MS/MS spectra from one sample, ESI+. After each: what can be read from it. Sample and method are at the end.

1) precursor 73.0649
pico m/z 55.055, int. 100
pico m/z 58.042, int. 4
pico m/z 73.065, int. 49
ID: C4H9O+; most likely C4H8O as [M+H]+. No structure assigned. tR 312 s.
Assigned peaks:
  55.055: C4H7+
  73.065: C4H9O+ precursor
Candidates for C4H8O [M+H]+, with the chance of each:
  Butanone, CCC(C)=O: 47%
  2-methylpropanal, CC(C)C=O: 11%
  other: 42%

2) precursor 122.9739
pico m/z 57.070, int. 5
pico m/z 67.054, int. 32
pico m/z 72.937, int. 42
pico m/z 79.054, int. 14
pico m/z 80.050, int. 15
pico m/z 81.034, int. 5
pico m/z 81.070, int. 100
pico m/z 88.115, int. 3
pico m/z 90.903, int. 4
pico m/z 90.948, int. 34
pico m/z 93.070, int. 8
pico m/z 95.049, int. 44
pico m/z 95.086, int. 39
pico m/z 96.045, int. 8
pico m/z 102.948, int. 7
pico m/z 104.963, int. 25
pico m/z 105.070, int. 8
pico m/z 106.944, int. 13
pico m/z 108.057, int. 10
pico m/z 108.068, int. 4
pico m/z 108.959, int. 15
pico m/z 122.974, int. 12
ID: Mass differences fit H2O to 104.963, CH4O to 90.948. tR 312 s.

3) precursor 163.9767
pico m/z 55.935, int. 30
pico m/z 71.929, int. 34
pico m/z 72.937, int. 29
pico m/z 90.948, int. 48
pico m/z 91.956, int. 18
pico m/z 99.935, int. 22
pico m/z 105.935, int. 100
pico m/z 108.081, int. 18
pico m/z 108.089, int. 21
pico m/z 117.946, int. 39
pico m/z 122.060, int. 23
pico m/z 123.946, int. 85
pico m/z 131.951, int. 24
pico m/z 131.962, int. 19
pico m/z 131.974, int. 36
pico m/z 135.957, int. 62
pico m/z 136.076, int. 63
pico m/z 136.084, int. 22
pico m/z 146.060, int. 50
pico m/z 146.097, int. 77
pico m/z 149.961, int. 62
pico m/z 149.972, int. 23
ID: Likely inorganic or metal-containing ion. tR 313 s.

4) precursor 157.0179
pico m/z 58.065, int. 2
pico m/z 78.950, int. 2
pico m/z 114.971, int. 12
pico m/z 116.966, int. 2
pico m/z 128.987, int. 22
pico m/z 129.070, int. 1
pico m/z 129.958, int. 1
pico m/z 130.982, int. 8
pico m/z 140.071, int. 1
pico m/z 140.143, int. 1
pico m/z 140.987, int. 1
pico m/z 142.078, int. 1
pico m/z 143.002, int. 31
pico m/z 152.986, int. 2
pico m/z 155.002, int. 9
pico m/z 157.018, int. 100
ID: Mass differences fit C2H4 to 128.987, C3H6 to 114.971. tR 315 s.

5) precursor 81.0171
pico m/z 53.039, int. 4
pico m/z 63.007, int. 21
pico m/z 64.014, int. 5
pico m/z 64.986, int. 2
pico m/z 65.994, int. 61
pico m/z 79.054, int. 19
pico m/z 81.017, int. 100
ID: Mass differences fit H2O to 63.007. tR 315 s.

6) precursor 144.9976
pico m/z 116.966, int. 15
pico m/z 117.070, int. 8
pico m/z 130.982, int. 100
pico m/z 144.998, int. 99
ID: Likely inorganic or metal-containing ion. tR 316 s.

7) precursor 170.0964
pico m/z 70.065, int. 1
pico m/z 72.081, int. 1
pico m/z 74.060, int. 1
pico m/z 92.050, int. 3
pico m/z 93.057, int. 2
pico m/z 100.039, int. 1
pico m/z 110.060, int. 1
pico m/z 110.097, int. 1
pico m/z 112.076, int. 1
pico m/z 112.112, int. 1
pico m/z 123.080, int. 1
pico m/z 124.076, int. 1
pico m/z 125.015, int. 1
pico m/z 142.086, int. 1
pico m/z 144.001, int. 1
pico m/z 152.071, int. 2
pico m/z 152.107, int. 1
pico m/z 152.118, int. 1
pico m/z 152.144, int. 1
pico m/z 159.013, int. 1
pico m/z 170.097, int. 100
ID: The ion is C12H12N+. tR 316 s.

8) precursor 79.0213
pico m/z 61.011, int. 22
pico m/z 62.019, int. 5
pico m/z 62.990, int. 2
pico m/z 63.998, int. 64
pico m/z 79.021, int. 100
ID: [M+H]+ of C2H6OS: Dimethyl sulfoxide, C[S+](C)[O-]. tR 317 s.
Assigned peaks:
  61.011: C2H5S+
  79.021: C2H7OS+ precursor
Candidates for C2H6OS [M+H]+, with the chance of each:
  Dimethyl sulfoxide, C[S+](C)[O-]: 90%
  other: 10%

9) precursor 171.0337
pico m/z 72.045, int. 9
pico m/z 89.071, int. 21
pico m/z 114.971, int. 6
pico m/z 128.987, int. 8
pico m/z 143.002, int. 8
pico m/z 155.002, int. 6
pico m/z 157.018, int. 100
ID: Reads as calcium adduct ion (CaC7H10NNa+). tR 318 s.

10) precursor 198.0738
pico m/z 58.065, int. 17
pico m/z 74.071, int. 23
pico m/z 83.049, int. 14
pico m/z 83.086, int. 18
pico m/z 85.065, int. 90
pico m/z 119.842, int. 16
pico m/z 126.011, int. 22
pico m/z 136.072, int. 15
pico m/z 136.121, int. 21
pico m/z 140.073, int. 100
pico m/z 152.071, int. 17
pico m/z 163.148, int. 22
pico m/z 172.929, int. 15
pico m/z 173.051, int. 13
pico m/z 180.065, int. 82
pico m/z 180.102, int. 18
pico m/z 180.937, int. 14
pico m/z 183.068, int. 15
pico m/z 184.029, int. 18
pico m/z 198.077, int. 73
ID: The ion is C7H13NNaO4+. This ion alone may not settle the call. tR 318 s.

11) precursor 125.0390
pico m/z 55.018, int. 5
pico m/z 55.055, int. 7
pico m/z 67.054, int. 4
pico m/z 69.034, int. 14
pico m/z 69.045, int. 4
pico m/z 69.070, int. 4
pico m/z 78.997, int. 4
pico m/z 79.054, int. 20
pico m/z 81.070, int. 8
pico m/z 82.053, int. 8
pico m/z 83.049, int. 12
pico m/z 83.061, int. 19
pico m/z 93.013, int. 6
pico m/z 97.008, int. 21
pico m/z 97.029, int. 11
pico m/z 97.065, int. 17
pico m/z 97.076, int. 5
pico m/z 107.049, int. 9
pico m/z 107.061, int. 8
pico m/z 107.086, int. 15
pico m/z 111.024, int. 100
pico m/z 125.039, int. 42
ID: Mass differences fit C2H4 to 97.008. tR 320 s.

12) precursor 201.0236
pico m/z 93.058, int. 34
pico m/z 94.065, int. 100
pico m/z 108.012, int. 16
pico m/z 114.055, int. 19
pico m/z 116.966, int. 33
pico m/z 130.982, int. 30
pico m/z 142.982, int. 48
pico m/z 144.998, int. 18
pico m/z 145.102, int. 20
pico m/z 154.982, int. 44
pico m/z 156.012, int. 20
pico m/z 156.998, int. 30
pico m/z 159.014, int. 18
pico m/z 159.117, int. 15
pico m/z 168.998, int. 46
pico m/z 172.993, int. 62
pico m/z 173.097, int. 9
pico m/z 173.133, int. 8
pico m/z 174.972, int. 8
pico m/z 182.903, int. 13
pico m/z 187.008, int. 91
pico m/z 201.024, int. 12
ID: Mass differences fit C2H4 to 172.993, CH4O to 168.998, C2H2O to 159.014, C2H6O to 154.982. tR 321 s.

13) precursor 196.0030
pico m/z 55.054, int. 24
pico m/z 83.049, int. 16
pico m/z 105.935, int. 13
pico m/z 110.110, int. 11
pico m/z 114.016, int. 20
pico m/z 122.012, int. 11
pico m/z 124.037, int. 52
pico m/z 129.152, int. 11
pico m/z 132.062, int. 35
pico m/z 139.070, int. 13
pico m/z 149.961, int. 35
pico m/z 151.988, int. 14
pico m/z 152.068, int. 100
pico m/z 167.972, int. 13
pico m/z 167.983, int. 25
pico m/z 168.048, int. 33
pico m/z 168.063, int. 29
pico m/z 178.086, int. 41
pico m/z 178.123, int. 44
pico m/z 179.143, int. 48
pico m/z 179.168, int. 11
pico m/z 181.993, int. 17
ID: Reads as iron adduct ion (FeC4H12O5+). This scan alone may not settle the call. tR 322 s.

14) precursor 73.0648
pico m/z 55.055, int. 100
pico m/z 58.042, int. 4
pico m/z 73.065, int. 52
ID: C4H9O+; most likely C4H8O as [M+H]+. No structure assigned. tR 322 s.
Assigned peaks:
  55.055: C4H7+
  73.065: C4H9O+ precursor
Candidates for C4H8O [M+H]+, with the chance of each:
  Butanone, CCC(C)=O: 47%
  2-methylpropanal, CC(C)C=O: 11%
  other: 42%

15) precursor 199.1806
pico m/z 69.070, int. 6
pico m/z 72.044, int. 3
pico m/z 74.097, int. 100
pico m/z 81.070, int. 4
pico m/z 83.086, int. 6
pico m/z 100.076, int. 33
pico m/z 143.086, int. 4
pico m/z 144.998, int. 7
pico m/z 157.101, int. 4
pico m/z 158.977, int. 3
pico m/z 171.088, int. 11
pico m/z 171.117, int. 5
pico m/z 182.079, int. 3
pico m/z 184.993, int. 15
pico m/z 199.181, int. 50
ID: [M+H]+ of C11H22N2O; a weak lead is 3-cyclohexyl-1,1-diethylurea, CCN(CC)C(=O)NC1CCCCC1 or something close to it. Likely class: Organic carbonic acids and derivatives. tR 322 s.
Assigned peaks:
  69.070: C5H9+
  74.097: C4H12N+
  81.070: C6H9+
  83.086: C6H11+
  100.076: C5H10NO+
  199.181: C11H23N2O+ precursor
Candidates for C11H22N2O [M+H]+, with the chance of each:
  3-cyclohexyl-1,1-diethylurea, CCN(CC)C(=O)NC1CCCCC1: 27%
  other: 73%

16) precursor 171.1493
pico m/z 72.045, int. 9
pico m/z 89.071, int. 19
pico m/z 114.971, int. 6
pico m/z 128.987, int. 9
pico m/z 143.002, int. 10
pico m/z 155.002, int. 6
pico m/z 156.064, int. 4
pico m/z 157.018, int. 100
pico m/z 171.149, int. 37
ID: Best ion formula, uncertain: C9H19N2O+. Much of the strong signal is not assigned to this ion. tR 324 s.

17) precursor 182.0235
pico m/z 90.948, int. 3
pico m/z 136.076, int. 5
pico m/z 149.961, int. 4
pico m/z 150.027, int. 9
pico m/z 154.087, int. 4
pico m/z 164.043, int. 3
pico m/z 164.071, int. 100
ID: Reads as iron adduct ion (FeC4H14O4+). This scan alone may not settle the call. tR 324 s.

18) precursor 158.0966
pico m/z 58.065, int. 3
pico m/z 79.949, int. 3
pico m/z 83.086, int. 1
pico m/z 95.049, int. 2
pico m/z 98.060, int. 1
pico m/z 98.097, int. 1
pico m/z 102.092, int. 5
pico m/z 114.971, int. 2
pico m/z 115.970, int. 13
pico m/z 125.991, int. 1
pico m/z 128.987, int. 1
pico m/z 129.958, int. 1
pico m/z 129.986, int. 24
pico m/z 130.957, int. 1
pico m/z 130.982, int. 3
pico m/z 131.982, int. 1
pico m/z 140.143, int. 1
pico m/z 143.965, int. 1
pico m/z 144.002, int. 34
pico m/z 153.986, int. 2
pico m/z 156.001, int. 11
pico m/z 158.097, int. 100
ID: Unknown. tR 324 s.

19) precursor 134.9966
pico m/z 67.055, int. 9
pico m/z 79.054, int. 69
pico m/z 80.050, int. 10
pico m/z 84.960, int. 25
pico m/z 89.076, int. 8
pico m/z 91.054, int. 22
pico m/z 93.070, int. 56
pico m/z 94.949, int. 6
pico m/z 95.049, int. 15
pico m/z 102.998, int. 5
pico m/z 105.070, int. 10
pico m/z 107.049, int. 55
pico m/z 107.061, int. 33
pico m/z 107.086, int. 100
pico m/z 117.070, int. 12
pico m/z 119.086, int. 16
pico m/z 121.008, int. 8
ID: Unassigned. tR 325 s.

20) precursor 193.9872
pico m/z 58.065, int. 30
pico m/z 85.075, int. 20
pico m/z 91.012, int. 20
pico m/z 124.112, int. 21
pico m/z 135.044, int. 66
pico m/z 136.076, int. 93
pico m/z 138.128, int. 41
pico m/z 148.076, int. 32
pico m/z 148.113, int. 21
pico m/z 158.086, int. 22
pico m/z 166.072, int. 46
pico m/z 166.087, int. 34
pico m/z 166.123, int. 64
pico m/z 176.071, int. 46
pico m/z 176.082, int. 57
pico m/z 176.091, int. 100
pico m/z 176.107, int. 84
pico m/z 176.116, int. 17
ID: No confident match or formula. tR 325 s.

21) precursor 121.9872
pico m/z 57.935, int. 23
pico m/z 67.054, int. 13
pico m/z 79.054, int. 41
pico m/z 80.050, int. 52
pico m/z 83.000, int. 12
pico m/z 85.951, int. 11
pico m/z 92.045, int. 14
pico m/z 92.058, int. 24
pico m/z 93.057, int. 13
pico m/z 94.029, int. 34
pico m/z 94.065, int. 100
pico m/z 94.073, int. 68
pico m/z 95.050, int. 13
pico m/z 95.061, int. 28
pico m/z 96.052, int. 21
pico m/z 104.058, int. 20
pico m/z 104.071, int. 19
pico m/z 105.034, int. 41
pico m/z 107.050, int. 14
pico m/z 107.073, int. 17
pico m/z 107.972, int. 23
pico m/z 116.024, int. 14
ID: Unknown. tR 325 s.

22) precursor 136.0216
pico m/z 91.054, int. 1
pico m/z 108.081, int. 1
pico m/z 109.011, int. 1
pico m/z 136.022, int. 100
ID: The ion is C7H6NS+. tR 327 s.

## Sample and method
Acquired on: Q Exactive HF
Study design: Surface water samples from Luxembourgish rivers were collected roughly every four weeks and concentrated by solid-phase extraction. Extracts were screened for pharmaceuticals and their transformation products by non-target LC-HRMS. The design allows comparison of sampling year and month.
Run details: method: LC-HRMS Q Exactive HF, positive mode; setting: river, Luxembourg monitoring; extract: solid-phase extraction (HLB disk), acetonitrile/water 10:90; material: river surface water
Study: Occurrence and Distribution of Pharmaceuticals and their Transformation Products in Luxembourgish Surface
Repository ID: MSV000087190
